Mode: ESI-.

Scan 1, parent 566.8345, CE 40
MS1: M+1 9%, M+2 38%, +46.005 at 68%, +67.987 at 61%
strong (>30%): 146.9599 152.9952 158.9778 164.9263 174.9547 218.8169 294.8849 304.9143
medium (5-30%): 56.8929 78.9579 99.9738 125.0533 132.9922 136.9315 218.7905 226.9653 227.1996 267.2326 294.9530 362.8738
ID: Likely inorganic or metal-containing ion. tR 11.5 min.

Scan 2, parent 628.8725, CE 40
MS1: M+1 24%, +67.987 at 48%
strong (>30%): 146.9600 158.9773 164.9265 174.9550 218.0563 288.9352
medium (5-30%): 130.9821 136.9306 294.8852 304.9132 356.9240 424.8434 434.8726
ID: Likely inorganic or metal-containing ion. tR 11.5 min.

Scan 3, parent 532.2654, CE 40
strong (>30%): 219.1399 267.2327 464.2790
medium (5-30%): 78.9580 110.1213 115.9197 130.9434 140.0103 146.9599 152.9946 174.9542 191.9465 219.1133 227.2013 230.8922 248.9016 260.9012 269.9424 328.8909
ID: Tentative composition C23H44NNaO9P-. Another ion of the same compound would help confirm this. The spectrum may be mixed. tR 11.5 min.

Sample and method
Sample origin: Edwardsiella tarda
Instrument: Agilent 6470A
Sample: treatment: exogenous L-arginine; medium: M9 minimal medium; time: 5 h; material: Bacterial cells; strain: ATCC 15947; chromatography: Normal phase; Agilent ZORBAX Eclipse Plus C18 (100 x 2.1 mm, 3.5 µm)
Project: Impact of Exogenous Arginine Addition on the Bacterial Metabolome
